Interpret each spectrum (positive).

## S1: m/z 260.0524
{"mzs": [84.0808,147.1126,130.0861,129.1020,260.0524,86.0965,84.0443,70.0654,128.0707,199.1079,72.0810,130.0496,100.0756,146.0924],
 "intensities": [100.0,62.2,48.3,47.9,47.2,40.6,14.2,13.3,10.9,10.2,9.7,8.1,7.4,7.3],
 "annotation": ["C5H10N+","","C6H12NO2+","","precursor","C5H12N+","C4H6NO+","C4H8N+","C6H10NO2+","","C4H10N+","C5H8NO3+","C5H10NO+",""]}
Call: Best ion formula, uncertain: C8H15KNO6+. This ion alone may not settle the call. Confidence 0.50. Observed at 0.3 min.

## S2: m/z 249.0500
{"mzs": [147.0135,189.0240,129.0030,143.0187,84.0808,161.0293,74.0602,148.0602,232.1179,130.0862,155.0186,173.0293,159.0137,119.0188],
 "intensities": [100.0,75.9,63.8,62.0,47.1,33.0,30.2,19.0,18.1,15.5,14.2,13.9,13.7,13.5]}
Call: Low-mass fragments fit 74.0602 C3H8NO+. Formula: undetermined. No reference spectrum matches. Observed at 0.3 min.

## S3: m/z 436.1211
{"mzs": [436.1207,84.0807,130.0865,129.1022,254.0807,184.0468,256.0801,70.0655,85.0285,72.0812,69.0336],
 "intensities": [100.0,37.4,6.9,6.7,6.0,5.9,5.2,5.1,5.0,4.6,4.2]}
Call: Low-mass fragments fit 130.0865 C6H12NO2+, 129.1022 C6H13N2O+, 85.0285 C4H5O2+, 84.0807 C5H10N+, 72.0812 C4H10N+, 70.0655 C4H8N+, 69.0336 C4H5O+. Often a marker: 84.0807 (lysine or pipecolate immonium); isomers are possible. Formula: undetermined. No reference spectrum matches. Observed at 0.3 min.

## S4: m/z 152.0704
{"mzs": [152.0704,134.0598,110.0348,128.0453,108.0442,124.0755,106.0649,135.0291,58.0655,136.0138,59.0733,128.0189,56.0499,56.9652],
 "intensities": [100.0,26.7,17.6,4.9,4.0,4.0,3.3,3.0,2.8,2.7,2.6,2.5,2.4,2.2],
 "annotation": ["precursor","C8H8NO+","","","C6H6NO+","C7H10NO+","C7H8N+","","","","","","C3H6N+",""]}
Call: Best ion formula, uncertain: C8H10NO2+. Confidence 0.80. Observed at 0.3 min.
Candidates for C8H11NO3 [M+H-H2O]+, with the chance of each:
  1-(2-hydroxyethyl)-5-(hydroxymethyl)pyrrole-2-carbaldehyde, O=Cc1ccc(CO)n1CCO, p=0.10
  pyridoxine, Cc1ncc(CO)c(CO)c1O, p=0.10
  something else, p=0.80

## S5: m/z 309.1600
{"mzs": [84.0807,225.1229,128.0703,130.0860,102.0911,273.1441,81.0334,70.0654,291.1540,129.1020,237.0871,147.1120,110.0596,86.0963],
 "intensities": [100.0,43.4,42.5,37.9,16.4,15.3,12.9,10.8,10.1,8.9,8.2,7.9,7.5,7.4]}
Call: Low-mass fragments fit 147.1120 C6H15N2O2+, 130.0860 C6H12NO2+, 129.1020 C6H13N2O+, 128.0703 C6H10NO2+, 102.0911 C5H12NO+, 86.0963 C5H12N+, 84.0807 C5H10N+, 81.0334 C5H5O+, 70.0654 C4H8N+. Often a marker: 84.0807 (lysine or pipecolate immonium); isomers are possible. Formula: undetermined. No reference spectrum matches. Observed at 0.3 min.

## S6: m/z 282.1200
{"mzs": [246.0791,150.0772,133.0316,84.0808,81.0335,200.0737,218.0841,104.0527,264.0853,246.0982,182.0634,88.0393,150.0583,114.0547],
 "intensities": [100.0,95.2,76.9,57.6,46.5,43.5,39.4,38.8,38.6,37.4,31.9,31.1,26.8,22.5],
 "annotation": ["","C6H8N5+","","C5H10N+","C5H5O+","","","","C11H12N4O4+•","C11H12N5O2+","","C3H6NO2+","","C5H8NO2+"]}
Call: Best ion formula, uncertain: C11H16N5O4+. A better scan would help confirm this. Confidence 0.79. Observed at 0.3 min.

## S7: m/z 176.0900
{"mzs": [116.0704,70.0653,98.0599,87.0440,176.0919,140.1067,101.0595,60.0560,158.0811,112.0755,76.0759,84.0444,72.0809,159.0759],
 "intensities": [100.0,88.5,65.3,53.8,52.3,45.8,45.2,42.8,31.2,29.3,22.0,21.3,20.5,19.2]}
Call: Low-mass fragments fit 158.0811 C7H12NO3+, 116.0704 C5H10NO2+, 112.0755 C6H10NO+, 101.0595 C5H9O2+, 98.0599 C5H8NO+, 87.0440 C4H7O2+, 84.0444 C4H6NO+, 76.0759 C3H10NO+, 72.0809 C4H10N+, 70.0653 C4H8N+. Often a marker: 84.0444 (glutamate or glutamine fragment), 70.0653 (proline immonium); isomers are possible. Formula: undetermined. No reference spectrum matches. Observed at 0.3 min.

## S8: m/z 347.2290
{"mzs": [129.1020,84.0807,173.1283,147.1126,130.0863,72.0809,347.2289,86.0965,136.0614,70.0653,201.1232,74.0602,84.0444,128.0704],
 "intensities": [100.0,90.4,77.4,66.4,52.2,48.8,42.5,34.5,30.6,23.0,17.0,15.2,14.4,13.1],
 "annotation": ["C6H13N2O+","C5H10N+","C8H17N2O2+","C6H15N2O2+","C6H12NO2+","C4H10N+","precursor","C5H12N+","","C4H8N+","C9H17N2O3+","C3H8NO+","C4H6NO+","C6H10NO2+"]}
Call: Tentatively serylisoleucyllysine, CCC(C)C(NC(=O)C(N)CO)C(=O)NC(CCCCN)C(=O)O or a related isomer (C15H30N4O5, [M+H]+). Likely class: Polypeptides. Confidence 0.52. Observed at 0.3 min.
Candidates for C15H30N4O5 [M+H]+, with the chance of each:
  isoleucylseryllysine, CCC(C)C(N)C(=O)NC(CO)C(=O)NC(CCCCN)C(=O)O, p=0.13
  Leu-Ser-Lys, CC(C)CC(N)C(=O)NC(CO)C(=O)NC(CCCCN)C(=O)O, p=0.09
  serylisoleucyllysine, CCC(C)C(NC(=O)C(N)CO)C(=O)NC(CCCCN)C(=O)O, p=0.06
  serylleucyllysine, CC(C)CC(NC(=O)C(N)CO)C(=O)NC(CCCCN)C(=O)O, p=0.05
  something else, p=0.67

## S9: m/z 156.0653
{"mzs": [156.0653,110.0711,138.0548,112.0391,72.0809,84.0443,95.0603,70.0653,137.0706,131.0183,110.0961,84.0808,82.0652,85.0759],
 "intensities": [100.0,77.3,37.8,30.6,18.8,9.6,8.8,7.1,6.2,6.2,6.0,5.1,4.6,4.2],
 "annotation": ["precursor","","C7H8NO2+","C5H6NO2+","C4H10N+","C4H6NO+","","C4H8N+","","","","C5H10N+","C5H8N+",""]}
Call: Composition C7H10NO3+; not identified further. A better scan would help confirm this. Confidence 0.94. Observed at 0.3 min.

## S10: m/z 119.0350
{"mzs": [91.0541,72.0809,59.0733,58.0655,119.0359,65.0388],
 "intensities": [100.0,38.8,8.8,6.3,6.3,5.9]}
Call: Composition C5H3N4+; not identified further. This ion alone may not settle the call. Some main peaks are unassigned, so the spectrum may be mixed. Observed at 0.4 min.

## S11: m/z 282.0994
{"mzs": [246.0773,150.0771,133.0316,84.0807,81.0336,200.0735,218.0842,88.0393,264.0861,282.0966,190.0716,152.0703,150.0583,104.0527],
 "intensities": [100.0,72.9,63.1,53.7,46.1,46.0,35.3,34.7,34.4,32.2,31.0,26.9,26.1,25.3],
 "annotation": ["","","C5H9O2S+","C5H10N+","C5H5O+","C9H14NO2S+","C9H16NO3S+","C3H6NO2+","","","C7H12NO5+","C8H10NO2+","C5H12NO2S+","C4H10NS+"]}
Call: Best ion formula, uncertain: C10H20NO6S+. Confidence 0.59. Observed at 0.4 min.

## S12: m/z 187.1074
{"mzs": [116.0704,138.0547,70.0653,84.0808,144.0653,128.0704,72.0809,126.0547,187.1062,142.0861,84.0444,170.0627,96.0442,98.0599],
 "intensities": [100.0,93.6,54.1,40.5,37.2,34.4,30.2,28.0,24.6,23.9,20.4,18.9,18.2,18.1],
 "annotation": ["C5H10NO2+","C7H8NO2+","C4H8N+","C5H10N+","C6H10NO3+","C6H10NO2+","C4H10N+","C6H8NO2+","precursor","C7H12NO2+","C4H6NO+","","C5H6NO+","C5H8NO+"]}
Call: Likely formula C8H14N2O3 ([M+H]+, ion C8H15N2O3+). Confidence 0.72. Observed at 0.4 min.
Candidates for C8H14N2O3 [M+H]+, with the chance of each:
  Alanyl-proline, CC(N)C(=O)N1CCCC1C(=O)O, p=0.34
  something else, p=0.66

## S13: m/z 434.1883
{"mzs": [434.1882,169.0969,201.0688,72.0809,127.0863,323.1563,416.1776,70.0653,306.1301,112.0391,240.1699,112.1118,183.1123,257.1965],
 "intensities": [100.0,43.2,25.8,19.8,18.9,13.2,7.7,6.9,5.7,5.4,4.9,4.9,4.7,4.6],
 "annotation": ["precursor","C8H13N2O2+","","C4H10N+","C6H11N2O+","C12H27N4O2S2+","C17H30N5O3S2+","C4H8N+","C12H24N3O2S2+","C5H6NO2+","C12H22N3O2+","C7H14N+","C9H15N2O2+","C12H25N4O2+"]}
Call: Likely formula C17H31N5O4S2 ([M+H]+, ion C17H32N5O4S2+). Likely class: Carboxylic acids and derivatives. Confidence 0.87. Observed at 0.4 min.

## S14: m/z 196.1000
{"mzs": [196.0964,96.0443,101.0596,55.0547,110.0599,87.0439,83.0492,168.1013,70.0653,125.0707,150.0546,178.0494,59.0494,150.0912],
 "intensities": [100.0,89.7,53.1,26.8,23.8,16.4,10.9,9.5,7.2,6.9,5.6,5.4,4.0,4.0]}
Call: Formula candidates: C7H18NO3S+ 0.86. The first would be C7H17NO3S as [M+H]+. Under C7H18NO3S+: peaks explained: 110.0599 C6H8NO+, 101.0596 C5H9O2+, 96.0443 C5H6NO+, 87.0439 C4H7O2+, 83.0492 C5H7O+, 70.0653 C4H8N+, 59.0494 C3H7O+, 55.0547 C4H7+. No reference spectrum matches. Observed at 0.4 min.

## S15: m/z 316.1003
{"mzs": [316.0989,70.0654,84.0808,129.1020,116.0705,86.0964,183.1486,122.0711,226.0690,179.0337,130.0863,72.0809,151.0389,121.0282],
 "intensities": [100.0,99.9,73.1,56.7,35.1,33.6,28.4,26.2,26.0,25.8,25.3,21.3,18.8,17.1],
 "annotation": ["precursor","C4H8N+","C5H10N+","","C5H10NO2+","C5H12N+","","","C8H13NNaO5+","C9H7O4+","C6H12NO2+","C4H10N+","C8H7O3+","C7H5O2+"]}
Call: Tentatively N-Acetylmuramic Acid, CC(=O)NC1C(O)OC(CO)C(O)C1OC(C)C(=O)O or a related isomer (C11H19NO8, [M+Na]+). Confidence 0.58. Observed at 0.4 min.
Candidates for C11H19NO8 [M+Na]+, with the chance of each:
  N-Acetylmuramic Acid, CC(=O)NC1C(O)OC(CO)C(O)C1OC(C)C(=O)O, p=0.52
  something else, p=0.48

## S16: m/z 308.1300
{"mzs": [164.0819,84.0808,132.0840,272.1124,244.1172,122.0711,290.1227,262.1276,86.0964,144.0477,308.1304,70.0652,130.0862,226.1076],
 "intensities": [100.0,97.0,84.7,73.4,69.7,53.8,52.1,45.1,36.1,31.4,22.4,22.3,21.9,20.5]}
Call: Low-mass fragments fit 130.0862 C6H12NO2+, 86.0964 C5H12N+, 84.0808 C5H10N+, 70.0652 C4H8N+. Often a marker: 86.0964 (leucine or isoleucine immonium), 84.0808 (lysine or pipecolate immonium), 70.0652 (proline immonium); isomers are possible. Formula: undetermined. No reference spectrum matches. Observed at 0.4 min.

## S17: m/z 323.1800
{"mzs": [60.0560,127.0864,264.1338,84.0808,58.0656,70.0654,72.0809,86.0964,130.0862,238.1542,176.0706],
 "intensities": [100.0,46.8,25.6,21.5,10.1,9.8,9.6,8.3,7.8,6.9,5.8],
 "annotation": ["","C6H11N2O+","C13H18N3O3+","C5H10N+","C3H8N+","C4H8N+","C4H10N+","C5H12N+","C6H12NO2+","C12H20N3O2+","C10H10NO2+"]}
Call: Best ion formula, uncertain: C14H23N6O3+. Confidence 0.58. Observed at 0.4 min.

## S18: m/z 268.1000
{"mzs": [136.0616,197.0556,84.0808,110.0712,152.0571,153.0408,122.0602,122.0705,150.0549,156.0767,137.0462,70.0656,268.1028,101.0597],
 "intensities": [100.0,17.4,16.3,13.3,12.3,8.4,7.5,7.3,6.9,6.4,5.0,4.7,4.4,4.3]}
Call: Low-mass fragments fit 156.0767 C6H10N3O2+, 122.0602 C7H8NO+, 110.0712 C5H8N3+, 84.0808 C5H10N+. Often a marker: 84.0808 (lysine or pipecolate immonium); isomers are possible. Formula: undetermined. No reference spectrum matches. Observed at 0.4 min.

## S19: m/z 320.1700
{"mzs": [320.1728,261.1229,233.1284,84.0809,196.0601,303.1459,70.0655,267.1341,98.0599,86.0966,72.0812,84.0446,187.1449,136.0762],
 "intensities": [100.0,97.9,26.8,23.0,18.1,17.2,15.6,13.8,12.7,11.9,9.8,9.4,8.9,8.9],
 "annotation": ["precursor","C14H17N2O3+","C13H17N2O2+","C5H10N+","","C15H19N4O3+","C4H8N+","","C5H8NO+","C5H12N+","C4H10N+","C4H6NO+","","C8H10NO+"]}
Call: Best ion formula, uncertain: C15H22N5O3+. Confidence 0.59. Observed at 0.4 min.
Candidates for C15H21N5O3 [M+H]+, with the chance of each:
  N=C(N)NCCCC1NC(=O)C(Cc2ccc(O)cc2)NC1=O, p=0.41
  something else, p=0.59

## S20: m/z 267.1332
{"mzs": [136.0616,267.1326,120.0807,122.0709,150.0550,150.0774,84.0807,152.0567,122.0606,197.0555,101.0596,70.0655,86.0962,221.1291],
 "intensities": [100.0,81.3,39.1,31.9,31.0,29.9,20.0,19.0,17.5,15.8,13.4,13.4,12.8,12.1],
 "annotation": ["","precursor","C8H10N+","","C8H8NO2+","","C5H10N+","","C7H8NO+","C8H9N2O4+","C5H9O2+","C4H8N+","C5H12N+","C12H17N2O2+"]}
Call: Likely formula C13H18N2O4 ([M+H]+, ion C13H19N2O4+). A better scan would help confirm this. Confidence 0.80. Observed at 0.4 min.

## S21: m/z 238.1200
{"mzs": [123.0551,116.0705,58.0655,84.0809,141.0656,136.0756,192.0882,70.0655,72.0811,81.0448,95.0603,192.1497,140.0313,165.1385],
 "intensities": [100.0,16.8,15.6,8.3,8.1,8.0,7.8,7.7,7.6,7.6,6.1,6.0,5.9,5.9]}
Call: Low-mass fragments fit 141.0656 C6H9N2O2+, 136.0756 C8H10NO+, 123.0551 C6H7N2O+, 116.0705 C5H10NO2+, 95.0603 C5H7N2+, 84.0809 C5H10N+, 81.0448 C4H5N2+, 72.0811 C4H10N+, 70.0655 C4H8N+, 58.0655 C3H8N+. Formula: undetermined. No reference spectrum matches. Observed at 0.4 min.

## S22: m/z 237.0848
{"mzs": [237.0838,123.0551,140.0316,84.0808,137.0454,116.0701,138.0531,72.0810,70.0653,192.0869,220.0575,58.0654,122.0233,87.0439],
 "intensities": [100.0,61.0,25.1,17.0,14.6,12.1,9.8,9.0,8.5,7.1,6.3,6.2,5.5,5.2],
 "annotation": ["precursor","C6H7N2O+","C4H7NNaO3+","C5H10N+","","C5H10NO2+","C5H9NNaO2+","C4H10N+","C4H8N+","","C9H11NNaO4+","C3H8N+","C6H4NO2+","C4H7O2+"]}
Call: Best ion formula, uncertain: C9H14N2NaO4+. Confidence 0.74. Observed at 0.4 min.

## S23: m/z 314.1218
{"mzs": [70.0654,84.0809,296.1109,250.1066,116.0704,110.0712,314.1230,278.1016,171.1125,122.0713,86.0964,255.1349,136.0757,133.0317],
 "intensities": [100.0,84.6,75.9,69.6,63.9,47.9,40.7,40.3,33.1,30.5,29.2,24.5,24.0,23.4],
 "annotation": ["C4H8N+","C5H10N+","","C13H16NO4+","C5H10NO2+","","precursor","C14H16NO5+","","","C5H12N+","","C8H10NO+",""]}
Call: Best ion formula, uncertain: C14H20NO7+. Confidence 0.54. Observed at 0.4 min.

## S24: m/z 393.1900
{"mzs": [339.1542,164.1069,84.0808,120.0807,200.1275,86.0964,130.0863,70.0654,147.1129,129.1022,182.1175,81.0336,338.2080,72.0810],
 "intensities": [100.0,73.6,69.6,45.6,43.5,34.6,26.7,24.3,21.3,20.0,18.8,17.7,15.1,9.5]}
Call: Low-mass fragments fit 164.1069 C10H14NO+, 147.1129 C6H15N2O2+, 130.0863 C6H12NO2+, 129.1022 C6H13N2O+, 120.0807 C8H10N+, 86.0964 C5H12N+, 84.0808 C5H10N+, 81.0336 C5H5O+, 72.0810 C4H10N+, 70.0654 C4H8N+. Often a marker: 120.0807 (phenylalanine immonium), 86.0964 (leucine or isoleucine immonium), 84.0808 (lysine or pipecolate immonium); isomers are possible. Formula: undetermined. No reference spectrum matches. Observed at 0.4 min.

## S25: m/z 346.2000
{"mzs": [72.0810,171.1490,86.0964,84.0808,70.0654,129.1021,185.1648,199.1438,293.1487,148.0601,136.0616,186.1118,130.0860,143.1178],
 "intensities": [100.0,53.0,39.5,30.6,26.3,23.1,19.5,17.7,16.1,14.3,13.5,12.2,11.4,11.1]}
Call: Low-mass fragments fit 171.1490 C9H19N2O+, 143.1178 C7H15N2O+, 136.0616 C5H6N5+, 130.0860 C6H12NO2+, 129.1021 C6H13N2O+, 86.0964 C5H12N+, 84.0808 C5H10N+, 72.0810 C4H10N+, 70.0654 C4H8N+. Often a marker: 86.0964 (leucine or isoleucine immonium), 84.0808 (lysine or pipecolate immonium), 70.0654 (proline immonium); isomers are possible. Formula: undetermined. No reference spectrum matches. Observed at 0.4 min.

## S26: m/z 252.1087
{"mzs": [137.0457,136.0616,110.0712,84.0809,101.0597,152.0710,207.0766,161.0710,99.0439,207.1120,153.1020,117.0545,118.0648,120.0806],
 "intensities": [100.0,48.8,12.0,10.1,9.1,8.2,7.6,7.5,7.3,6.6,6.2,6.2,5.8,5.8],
 "annotation": ["C5H5N4O+","C5H6N5+","C5H8N3+","C5H10N+","C5H9O2+","C8H10NO2+","","C9H9N2O+","C5H7O2+","","C8H13N2O+","C5H9O3+","C8H8N+","C8H10N+"]}
Call: Tentatively Deoxyadenosine, Nc1ncnc2c1ncn2C1CC(O)C(CO)O1 (C10H13N5O3, [M+H]+). Likely class: Purine nucleosides. Confidence 0.65. Observed at 0.5 min.
Candidates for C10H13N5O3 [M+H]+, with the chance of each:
  Deoxyadenosine, Nc1ncnc2c1ncn2C1CC(O)C(CO)O1, p=0.65
  something else, p=0.35

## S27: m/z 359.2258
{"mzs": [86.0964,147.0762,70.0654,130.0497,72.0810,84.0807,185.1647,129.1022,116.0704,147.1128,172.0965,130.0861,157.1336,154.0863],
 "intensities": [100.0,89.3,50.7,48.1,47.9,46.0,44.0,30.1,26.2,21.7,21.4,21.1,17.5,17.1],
 "annotation": ["C5H12N+","C5H11N2O3+","C4H8N+","C5H8NO3+","C4H10N+","C5H10N+","C10H21N2O+","C6H13N2O+","C5H10NO2+","C6H15N2O2+","C8H14NO3+","C6H12NO2+","C8H17N2O+","C8H12NO2+"]}
Call: Tentatively Leu-Val-Gln, CC(C)CC(N)C(=O)NC(C(=O)NC(CCC(N)=O)C(=O)O)C(C)C or a related isomer (C16H30N4O5, [M+H]+). Likely class: Polypeptides. Confidence 0.51. Observed at 0.5 min.

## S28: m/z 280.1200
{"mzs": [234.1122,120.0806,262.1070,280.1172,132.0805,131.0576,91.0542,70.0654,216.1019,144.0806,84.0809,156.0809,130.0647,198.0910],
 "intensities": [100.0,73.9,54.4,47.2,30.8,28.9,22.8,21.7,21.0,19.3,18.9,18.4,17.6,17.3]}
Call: Reads as metal adduct ion. Confidence 0.55. Observed at 0.5 min.

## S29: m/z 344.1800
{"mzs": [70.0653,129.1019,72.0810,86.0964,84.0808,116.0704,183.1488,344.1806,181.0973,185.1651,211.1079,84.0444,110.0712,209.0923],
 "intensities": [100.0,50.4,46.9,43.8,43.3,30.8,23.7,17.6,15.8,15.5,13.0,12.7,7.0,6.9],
 "annotation": ["C4H8N+","C6H13N2O+","C4H10N+","C5H12N+","C5H10N+","C5H10NO2+","C10H19N2O+","precursor","C9H13N2O2+","C10H21N2O+","C10H15N2O3+","C4H6NO+","C5H8N3+","C10H13N2O3+"]}
Call: Tentatively Glu-Val-Pro, CC(C)C(NC(=O)C(N)CCC(=O)O)C(=O)N1CCCC1C(=O)O or a related isomer (C15H25N3O6, [M+H]+). Likely class: Carboxylic acids and derivatives. Confidence 0.54. Observed at 0.5 min.
Candidates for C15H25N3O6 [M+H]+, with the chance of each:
  Glu-Val-Pro, CC(C)C(NC(=O)C(N)CCC(=O)O)C(=O)N1CCCC1C(=O)O, p=0.54
  Val-Glu-Pro, CC(C)C(N)C(=O)NC(CCC(=O)O)C(=O)N1CCCC1C(=O)O, p=0.04
  Pro-Glu-Val, CC(C)C(NC(=O)C(CCC(=O)O)NC(=O)C1CCCN1)C(=O)O, p=0.04
  something else, p=0.38

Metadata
Sample origin: Mus musculus
Instrument: Q Exactive
Study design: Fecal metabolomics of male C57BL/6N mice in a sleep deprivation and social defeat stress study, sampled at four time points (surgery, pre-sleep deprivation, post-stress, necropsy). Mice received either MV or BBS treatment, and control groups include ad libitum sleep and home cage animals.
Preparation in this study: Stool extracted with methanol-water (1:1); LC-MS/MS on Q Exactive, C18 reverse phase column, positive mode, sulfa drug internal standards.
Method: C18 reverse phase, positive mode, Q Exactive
Extract: methanol-water (1:1)
Sleep: ad libitum
Treatment: MV
Latitude and longitude as deposited: 42.06 N, 87.67 W
Strain: C57BL/6N
Time: necropsy
Material: stool
Dataset: ONR Primary - Stool
Tags: sleep, GNPS, ONR, Stool, Metabolomics
